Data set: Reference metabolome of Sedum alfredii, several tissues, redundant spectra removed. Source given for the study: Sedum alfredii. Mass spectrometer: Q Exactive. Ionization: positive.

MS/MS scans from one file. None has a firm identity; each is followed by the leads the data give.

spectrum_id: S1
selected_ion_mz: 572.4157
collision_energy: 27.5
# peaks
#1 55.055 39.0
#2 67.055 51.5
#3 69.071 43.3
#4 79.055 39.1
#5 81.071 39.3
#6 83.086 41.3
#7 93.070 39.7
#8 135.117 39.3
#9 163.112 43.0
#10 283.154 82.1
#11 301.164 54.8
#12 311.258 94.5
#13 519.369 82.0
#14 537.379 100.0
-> Tentative composition C31H58NO8+.
Annotated peaks: 55.055 C4H7+; 67.055 C5H7+; 69.071 C5H9+; 79.055 C6H7+; 81.071 C6H9+; 83.086 C6H11+; 93.070 C7H9+; 135.117 C10H15+; 163.112 C11H15O+; 283.154 C15H23O5+; 311.258 C19H35O3+; 519.369 C31H51O6+ (2 H2O + NH3 lost); 537.379 C31H53O7+ (H2O + NH3 lost)

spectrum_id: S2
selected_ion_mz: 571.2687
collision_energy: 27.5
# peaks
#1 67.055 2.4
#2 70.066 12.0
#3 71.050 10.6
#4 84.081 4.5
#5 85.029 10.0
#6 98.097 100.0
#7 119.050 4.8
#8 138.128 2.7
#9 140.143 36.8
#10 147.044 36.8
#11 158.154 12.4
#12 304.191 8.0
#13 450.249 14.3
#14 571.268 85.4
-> By mass alone: 158.154 C9H20NO+, 140.143 C9H18N+, 98.097 C6H12N+, 85.029 C4H5O2+. Formula candidates: C27H43N2O9S+, score 0.26.

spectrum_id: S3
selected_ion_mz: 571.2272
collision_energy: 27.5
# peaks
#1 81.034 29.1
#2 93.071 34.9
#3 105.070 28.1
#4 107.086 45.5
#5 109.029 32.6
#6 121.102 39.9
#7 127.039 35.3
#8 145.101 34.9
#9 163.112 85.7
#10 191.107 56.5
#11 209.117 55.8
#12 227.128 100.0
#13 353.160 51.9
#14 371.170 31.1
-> By mass alone: 163.112 C11H15O+, 145.101 C11H13+, 127.039 C6H7O3+, 121.102 C9H13+, 109.029 C6H5O2+, 107.086 C8H11+, 105.070 C8H9+, 93.071 C7H9+, 81.034 C5H5O+.

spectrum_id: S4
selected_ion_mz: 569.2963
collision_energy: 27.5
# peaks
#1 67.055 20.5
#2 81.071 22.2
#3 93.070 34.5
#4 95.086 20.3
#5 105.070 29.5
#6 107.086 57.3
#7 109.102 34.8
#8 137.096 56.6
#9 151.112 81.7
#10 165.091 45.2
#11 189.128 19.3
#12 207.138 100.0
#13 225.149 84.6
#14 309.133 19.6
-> By mass alone: 151.112 C10H15O+, 137.096 C9H13O+, 109.102 C8H13+, 107.086 C8H11+, 105.070 C8H9+, 95.086 C7H11+, 93.070 C7H9+, 81.071 C6H9+.

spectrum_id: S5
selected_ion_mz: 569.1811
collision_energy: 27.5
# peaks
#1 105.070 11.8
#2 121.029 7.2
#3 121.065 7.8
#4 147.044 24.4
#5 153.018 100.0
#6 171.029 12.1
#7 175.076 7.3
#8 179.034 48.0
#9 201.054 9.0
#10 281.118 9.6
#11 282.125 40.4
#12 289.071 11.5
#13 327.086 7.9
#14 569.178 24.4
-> Ion C33H29O9+, likely [M+H]+ of C33H28O9; structure open. Confidence 0.77.
Annotated peaks: 105.070 C8H9+; 121.029 C7H5O2+; 121.065 C8H9O+; 147.044 C9H7O2+; 153.018 C7H5O4+; 171.029 C7H7O5+; 175.076 C11H11O2+; 179.034 C9H7O4+; 201.054 C12H9O3+; 281.118 C18H17O3+; 282.125 C18H18O3+•; 289.071 C15H13O6+; 569.178 precursor

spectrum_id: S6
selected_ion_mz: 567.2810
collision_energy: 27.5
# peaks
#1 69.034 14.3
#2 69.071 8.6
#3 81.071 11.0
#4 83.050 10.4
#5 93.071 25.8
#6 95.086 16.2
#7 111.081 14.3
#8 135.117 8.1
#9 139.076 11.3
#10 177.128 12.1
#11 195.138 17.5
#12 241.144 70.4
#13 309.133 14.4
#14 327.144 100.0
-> Tentative composition C29H43O11+. Confidence 0.59.
Annotated peaks: 69.034 C4H5O+; 69.071 C5H9+; 81.071 C6H9+; 83.050 C5H7O+; 93.071 C7H9+; 95.086 C7H11+; 111.081 C7H11O+; 135.117 C10H15+; 139.076 C8H11O2+; 177.128 C12H17O+; 195.138 C12H19O2+; 241.144 C13H21O4+; 309.133 C16H21O6+; 327.144 C16H23O7+

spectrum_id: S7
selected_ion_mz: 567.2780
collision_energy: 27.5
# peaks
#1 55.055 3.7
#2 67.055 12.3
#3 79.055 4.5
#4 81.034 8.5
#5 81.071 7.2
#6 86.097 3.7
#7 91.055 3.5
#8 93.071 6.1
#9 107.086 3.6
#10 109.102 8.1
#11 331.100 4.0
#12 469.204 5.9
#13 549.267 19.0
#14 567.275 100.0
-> By mass alone: 109.102 C8H13+, 107.086 C8H11+, 93.071 C7H9+, 91.055 C7H7+, 86.097 C5H12N+, 81.071 C6H9+, 79.055 C6H7+. Possible markers: 91.055 (benzyl or tropylium), 86.097 (leucine or isoleucine immonium).

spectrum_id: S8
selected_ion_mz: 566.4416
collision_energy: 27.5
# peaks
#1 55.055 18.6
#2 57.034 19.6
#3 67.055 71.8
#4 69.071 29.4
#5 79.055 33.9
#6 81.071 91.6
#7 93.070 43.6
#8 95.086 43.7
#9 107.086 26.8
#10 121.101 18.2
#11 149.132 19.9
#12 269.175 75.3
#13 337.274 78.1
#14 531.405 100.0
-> Tentative composition C33H60NO6+.
Annotated peaks: 55.055 C4H7+; 57.034 C3H5O+; 67.055 C5H7+; 69.071 C5H9+; 79.055 C6H7+; 81.071 C6H9+; 93.070 C7H9+; 95.086 C7H11+; 107.086 C8H11+; 121.101 C9H13+; 149.132 C11H17+; 269.175 C15H25O4+; 337.274 C21H37O3+; 531.405 C33H55O5+ (H2O + NH3 lost)

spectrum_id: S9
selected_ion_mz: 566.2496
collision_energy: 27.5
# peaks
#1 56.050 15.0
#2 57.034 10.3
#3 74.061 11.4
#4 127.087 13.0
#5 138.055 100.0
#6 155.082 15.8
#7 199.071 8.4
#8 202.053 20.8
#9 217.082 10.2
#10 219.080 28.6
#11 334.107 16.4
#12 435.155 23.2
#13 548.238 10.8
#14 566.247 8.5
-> By mass alone: 155.082 C7H11N2O2+, 138.055 C7H8NO2+, 127.087 C6H11N2O+, 74.061 C3H8NO+.

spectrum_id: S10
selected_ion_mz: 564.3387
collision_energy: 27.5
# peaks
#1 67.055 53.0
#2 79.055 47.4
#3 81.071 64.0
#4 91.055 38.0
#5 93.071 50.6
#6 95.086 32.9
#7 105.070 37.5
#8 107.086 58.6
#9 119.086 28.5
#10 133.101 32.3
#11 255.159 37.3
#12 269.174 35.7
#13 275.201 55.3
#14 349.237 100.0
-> Composition C27H50NO11+; not identified further. Confidence 0.97.
Annotated peaks: 67.055 C5H7+; 79.055 C6H7+; 81.071 C6H9+; 91.055 C7H7+; 93.071 C7H9+; 95.086 C7H11+; 105.070 C8H9+; 107.086 C8H11+; 119.086 C9H11+; 133.101 C10H13+; 255.159 C14H23O4+; 275.201 C18H27O2+

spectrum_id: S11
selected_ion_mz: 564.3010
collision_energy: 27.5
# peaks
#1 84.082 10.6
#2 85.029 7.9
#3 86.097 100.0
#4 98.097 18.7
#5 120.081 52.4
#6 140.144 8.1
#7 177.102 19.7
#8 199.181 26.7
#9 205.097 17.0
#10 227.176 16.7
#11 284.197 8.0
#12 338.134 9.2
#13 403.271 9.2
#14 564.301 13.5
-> By mass alone: 140.144 C9H18N+, 120.081 C8H10N+, 98.097 C6H12N+, 86.097 C5H12N+, 85.029 C4H5O2+, 84.082 C5H10N+. Possible markers: 120.081 (phenylalanine immonium), 86.097 (leucine or isoleucine immonium).

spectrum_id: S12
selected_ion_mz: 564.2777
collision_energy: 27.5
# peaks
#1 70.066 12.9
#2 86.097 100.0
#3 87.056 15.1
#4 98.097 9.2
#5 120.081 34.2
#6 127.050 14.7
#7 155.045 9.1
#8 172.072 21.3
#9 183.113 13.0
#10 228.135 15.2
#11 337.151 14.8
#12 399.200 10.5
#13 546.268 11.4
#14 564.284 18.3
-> Tentative composition C25H38N7O8+. Likely class: Polypeptides. Confidence 0.68.
Annotated peaks: 70.066 C4H8N+; 86.097 C5H12N+; 87.056 C3H7N2O+; 98.097 C6H12N+; 120.081 C8H10N+; 127.050 C5H7N2O2+; 155.045 C6H7N2O3+; 172.072 C6H10N3O3+; 183.113 C9H15N2O2+; 228.135 C10H18N3O3+; 337.151 C13H19N7O4+•; 399.200 C16H27N6O6+; 546.268 C25H36N7O7+ (H2O lost); 564.284 precursor
Possible structures for C25H37N7O8 [M+H]+ (probability): 0.11 CC(C)CC(NC(=O)C(N)CC(N)=O)C(=O)NCC(=O)NC(CC(N)=O)C(=O)NC(Cc1ccccc1)C(=O)O (in silico); 0.89 not listed

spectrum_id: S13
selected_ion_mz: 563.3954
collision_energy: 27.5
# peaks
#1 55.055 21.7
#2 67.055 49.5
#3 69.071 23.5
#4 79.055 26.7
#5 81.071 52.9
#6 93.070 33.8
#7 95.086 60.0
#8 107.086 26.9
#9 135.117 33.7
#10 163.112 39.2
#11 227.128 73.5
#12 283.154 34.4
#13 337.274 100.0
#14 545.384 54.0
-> By mass alone: 163.112 C11H15O+, 135.117 C10H15+, 107.086 C8H11+, 95.086 C7H11+, 93.070 C7H9+, 81.071 C6H9+, 79.055 C6H7+. Formula candidates: C34H51N4O3+, score 0.12.

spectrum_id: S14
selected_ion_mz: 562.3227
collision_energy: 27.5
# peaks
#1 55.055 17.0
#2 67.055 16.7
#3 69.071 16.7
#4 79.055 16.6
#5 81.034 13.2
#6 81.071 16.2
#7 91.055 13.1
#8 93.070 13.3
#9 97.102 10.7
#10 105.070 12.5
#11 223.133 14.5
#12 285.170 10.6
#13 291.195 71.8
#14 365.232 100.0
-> Ion C27H48NO11+, likely [M+NH4]+ of C27H44O11; structure open. Confidence 0.87.
Annotated peaks: 55.055 C4H7+; 67.055 C5H7+; 69.071 C5H9+; 79.055 C6H7+; 81.034 C5H5O+; 81.071 C6H9+; 91.055 C7H7+; 93.070 C7H9+; 97.102 C7H13+; 105.070 C8H9+; 223.133 C13H19O3+; 285.170 C15H25O5+; 291.195 C18H27O3+; 365.232 C21H33O5+

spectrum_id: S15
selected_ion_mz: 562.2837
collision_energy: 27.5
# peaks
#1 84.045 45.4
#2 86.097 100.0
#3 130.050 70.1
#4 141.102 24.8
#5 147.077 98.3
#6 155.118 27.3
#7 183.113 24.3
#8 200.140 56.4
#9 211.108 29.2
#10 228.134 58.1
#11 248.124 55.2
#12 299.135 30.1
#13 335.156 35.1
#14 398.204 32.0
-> Tentative composition C22H40N7O10+. Confidence 0.58.
Annotated peaks: 84.045 C4H6NO+; 86.097 C5H12N+; 130.050 C5H8NO3+; 141.102 C7H13N2O+; 147.077 C5H11N2O3+; 155.118 C8H15N2O+; 183.113 C9H15N2O2+; 200.140 C9H18N3O2+; 211.108 C10H15N2O3+; 228.134 C10H18N3O3+; 248.124 C9H18N3O5+; 335.156 C10H21N7O6+•
Possible structures for C22H39N7O10 [M+H]+ (probability): 0.10 CC(C)CC(NC(=O)C(CC(N)=O)NC(=O)C(CO)NC(=O)C(N)C(C)O)C(=O)NC(CCC(N)=O)C(=O)O; 0.08 CC(C)CC(NC(=O)C(NC(=O)C(CO)NC(=O)C(N)CC(N)=O)C(C)O)C(=O)NC(CCC(N)=O)C1OO1; 0.82 not listed

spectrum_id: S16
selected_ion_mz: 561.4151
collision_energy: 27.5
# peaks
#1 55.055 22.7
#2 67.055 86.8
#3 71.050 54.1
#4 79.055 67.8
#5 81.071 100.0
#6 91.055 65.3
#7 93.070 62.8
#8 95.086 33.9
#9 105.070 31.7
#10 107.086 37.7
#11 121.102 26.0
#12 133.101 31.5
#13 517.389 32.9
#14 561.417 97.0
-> Tentative composition C34H57O6+. Confidence 0.59.
Annotated peaks: 55.055 C4H7+; 67.055 C5H7+; 71.050 C4H7O+; 79.055 C6H7+; 81.071 C6H9+; 91.055 C7H7+; 93.070 C7H9+; 95.086 C7H11+; 105.070 C8H9+; 107.086 C8H11+; 121.102 C9H13+; 133.101 C10H13+; 561.417 precursor

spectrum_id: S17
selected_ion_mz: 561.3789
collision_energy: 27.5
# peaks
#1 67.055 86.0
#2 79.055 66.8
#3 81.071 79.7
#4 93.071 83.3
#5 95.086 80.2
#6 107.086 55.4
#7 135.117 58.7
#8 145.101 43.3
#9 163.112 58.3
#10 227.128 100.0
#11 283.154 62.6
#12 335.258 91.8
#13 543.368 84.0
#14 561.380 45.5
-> Ion C33H53O7+, likely [M+H]+ of C33H52O7; structure open. Confidence 0.76.
Annotated peaks: 67.055 C5H7+; 79.055 C6H7+; 81.071 C6H9+; 93.071 C7H9+; 95.086 C7H11+; 107.086 C8H11+; 135.117 C10H15+; 145.101 C11H13+; 163.112 C11H15O+; 227.128 C12H19O4+; 283.154 C15H23O5+; 335.258 C21H35O3+; 543.368 C33H51O6+ (H2O lost); 561.380 precursor

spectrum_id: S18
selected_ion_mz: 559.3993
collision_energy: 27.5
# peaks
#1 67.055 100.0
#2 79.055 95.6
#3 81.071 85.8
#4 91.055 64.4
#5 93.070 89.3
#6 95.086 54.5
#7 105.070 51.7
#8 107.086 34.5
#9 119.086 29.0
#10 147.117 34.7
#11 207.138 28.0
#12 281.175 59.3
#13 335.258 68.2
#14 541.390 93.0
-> Tentative composition C34H55O6+. Confidence 0.81.
Annotated peaks: 67.055 C5H7+; 79.055 C6H7+; 81.071 C6H9+; 91.055 C7H7+; 93.070 C7H9+; 95.086 C7H11+; 105.070 C8H9+; 107.086 C8H11+; 119.086 C9H11+; 147.117 C11H15+; 207.138 C13H19O2+; 281.175 C16H25O4+; 541.390 C34H53O5+ (H2O lost)

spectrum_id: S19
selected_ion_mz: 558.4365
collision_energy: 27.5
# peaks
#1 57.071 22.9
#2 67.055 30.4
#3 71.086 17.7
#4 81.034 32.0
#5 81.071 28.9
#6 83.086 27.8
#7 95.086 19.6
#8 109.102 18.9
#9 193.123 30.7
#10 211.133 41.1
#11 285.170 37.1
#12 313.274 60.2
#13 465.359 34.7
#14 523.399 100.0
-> Tentative composition C31H60NO7+.
Annotated peaks: 57.071 C4H9+; 67.055 C5H7+; 71.086 C5H11+; 81.034 C5H5O+; 81.071 C6H9+; 83.086 C6H11+; 95.086 C7H11+; 109.102 C8H13+; 193.123 C12H17O2+; 211.133 C12H19O3+; 285.170 C15H25O5+; 313.274 C19H37O3+; 465.359 C28H49O5+ (C3H11NO2 lost); 523.399 C31H55O6+ (H2O + NH3 lost)

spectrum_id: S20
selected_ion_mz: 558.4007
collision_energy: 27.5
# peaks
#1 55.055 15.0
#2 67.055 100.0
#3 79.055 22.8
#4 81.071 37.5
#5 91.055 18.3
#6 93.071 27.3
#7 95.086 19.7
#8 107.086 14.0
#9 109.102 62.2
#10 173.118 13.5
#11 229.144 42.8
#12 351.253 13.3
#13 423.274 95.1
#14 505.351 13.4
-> Tentative composition C30H56NO8+. This spectrum alone may not be enough to confirm it. Confidence 0.51.
Annotated peaks: 55.055 C4H7+; 67.055 C5H7+; 79.055 C6H7+; 81.071 C6H9+; 91.055 C7H7+; 93.071 C7H9+; 95.086 C7H11+; 107.086 C8H11+; 109.102 C8H13+; 173.118 C9H17O3+; 229.144 C12H21O4+; 351.253 C21H35O4+

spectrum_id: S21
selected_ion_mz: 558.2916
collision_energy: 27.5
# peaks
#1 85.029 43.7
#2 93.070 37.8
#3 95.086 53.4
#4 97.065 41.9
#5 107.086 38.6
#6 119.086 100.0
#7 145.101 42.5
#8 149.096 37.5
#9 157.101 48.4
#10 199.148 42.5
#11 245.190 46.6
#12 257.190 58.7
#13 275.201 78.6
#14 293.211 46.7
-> Tentative composition C27H44NO11+. Confidence 0.59.
Annotated peaks: 85.029 C4H5O2+; 93.070 C7H9+; 95.086 C7H11+; 97.065 C6H9O+; 107.086 C8H11+; 119.086 C9H11+; 145.101 C11H13+; 149.096 C10H13O+; 157.101 C12H13+; 199.148 C15H19+; 245.190 C17H25O+; 257.190 C18H25O+; 275.201 C18H27O2+

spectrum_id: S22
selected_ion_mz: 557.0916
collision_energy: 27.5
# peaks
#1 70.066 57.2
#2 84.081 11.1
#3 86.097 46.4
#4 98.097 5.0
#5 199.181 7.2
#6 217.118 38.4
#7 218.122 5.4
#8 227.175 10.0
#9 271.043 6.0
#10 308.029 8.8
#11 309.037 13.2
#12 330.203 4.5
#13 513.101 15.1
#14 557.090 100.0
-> By mass alone: 98.097 C6H12N+, 86.097 C5H12N+, 84.081 C5H10N+. Possible markers: 86.097 (leucine or isoleucine immonium), 84.081 (lysine or pipecolate immonium).

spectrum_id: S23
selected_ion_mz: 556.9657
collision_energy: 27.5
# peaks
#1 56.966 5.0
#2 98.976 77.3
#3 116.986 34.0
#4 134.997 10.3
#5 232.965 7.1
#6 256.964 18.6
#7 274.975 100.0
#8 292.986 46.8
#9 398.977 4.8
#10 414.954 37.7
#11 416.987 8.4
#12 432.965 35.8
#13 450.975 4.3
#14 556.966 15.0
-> Likely inorganic or metal-containing ion. Confidence 0.80.

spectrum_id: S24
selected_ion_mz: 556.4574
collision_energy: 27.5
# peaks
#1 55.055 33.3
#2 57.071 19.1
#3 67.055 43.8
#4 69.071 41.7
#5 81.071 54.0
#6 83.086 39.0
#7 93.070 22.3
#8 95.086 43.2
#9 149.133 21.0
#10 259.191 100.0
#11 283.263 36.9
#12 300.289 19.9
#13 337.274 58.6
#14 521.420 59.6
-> Tentative composition C32H62NO6+.
Annotated peaks: 55.055 C4H7+; 57.071 C4H9+; 67.055 C5H7+; 69.071 C5H9+; 81.071 C6H9+; 83.086 C6H11+; 93.070 C7H9+; 95.086 C7H11+; 149.133 C11H17+; 259.191 C14H27O4+; 337.274 C21H37O3+; 521.420 C32H57O5+ (H2O + NH3 lost)

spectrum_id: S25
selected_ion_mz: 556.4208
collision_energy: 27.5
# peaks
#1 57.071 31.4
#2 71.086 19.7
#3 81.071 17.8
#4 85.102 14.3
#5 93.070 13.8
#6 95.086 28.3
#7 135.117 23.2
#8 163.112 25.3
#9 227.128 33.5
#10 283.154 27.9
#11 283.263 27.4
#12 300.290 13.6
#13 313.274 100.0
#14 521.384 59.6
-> Ion C31H58NO7+, likely [M+NH4]+ of C31H54O7; structure open. Confidence 0.96.
Annotated peaks: 57.071 C4H9+; 71.086 C5H11+; 81.071 C6H9+; 85.102 C6H13+; 93.070 C7H9+; 95.086 C7H11+; 135.117 C10H15+; 163.112 C11H15O+; 227.128 C12H19O4+; 521.384 C31H53O6+ (H2O + NH3 lost)

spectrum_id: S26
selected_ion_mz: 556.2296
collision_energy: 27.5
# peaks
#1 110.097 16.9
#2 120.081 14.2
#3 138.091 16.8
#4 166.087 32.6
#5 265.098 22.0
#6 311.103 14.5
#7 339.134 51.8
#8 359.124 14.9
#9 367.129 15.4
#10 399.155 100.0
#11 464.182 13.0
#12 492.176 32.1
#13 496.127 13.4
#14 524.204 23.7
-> By mass alone: 138.091 C8H12NO+, 120.081 C8H10N+, 110.097 C7H12N+. Formula candidates: C28H34N3O9+, score 0.22.

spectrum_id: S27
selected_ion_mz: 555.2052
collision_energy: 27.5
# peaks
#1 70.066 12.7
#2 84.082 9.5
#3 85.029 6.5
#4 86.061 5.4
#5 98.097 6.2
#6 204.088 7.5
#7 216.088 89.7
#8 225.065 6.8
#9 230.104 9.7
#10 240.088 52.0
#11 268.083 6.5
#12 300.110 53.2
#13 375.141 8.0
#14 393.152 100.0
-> Mass differences fit C6H10O5 to 393.152. By mass alone: 98.097 C6H12N+, 86.061 C4H8NO+, 85.029 C4H5O2+.

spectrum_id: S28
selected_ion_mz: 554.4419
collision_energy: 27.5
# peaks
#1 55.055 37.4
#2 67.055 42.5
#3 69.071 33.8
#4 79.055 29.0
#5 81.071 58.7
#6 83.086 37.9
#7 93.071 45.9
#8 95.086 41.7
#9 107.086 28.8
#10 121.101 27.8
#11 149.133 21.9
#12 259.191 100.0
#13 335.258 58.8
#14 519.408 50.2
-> Tentative composition C32H60NO6+.
Annotated peaks: 55.055 C4H7+; 67.055 C5H7+; 69.071 C5H9+; 79.055 C6H7+; 81.071 C6H9+; 83.086 C6H11+; 93.071 C7H9+; 95.086 C7H11+; 107.086 C8H11+; 121.101 C9H13+; 149.133 C11H17+; 259.191 C14H27O4+; 335.258 C21H35O3+; 519.408 C32H55O5+ (H2O + NH3 lost)

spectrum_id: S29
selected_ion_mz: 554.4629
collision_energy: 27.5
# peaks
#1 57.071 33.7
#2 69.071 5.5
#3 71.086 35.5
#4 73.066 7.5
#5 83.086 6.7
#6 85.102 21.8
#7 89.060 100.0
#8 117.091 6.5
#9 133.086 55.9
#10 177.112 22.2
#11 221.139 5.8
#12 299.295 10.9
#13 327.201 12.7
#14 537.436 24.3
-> [M+NH4]+ of C29H60O8; a weak lead is CCCCCCCCCCCCCCCOCCOCCOCCOCCOCCOCCOCCO or something close to it. Confidence 0.64.
Annotated peaks: 57.071 C4H9+; 69.071 C5H9+; 71.086 C5H11+; 73.066 C4H9O+; 83.086 C6H11+; 85.102 C6H13+; 117.091 C6H13O2+; 299.295 C19H39O2+; 537.436 C29H61O8+ (NH3 lost)
Possible structures for C29H60O8 [M+NH4]+ (probability): 0.64 CCCCCCCCCCCCCCCOCCOCCOCCOCCOCCOCCOCCO; 0.36 not listed
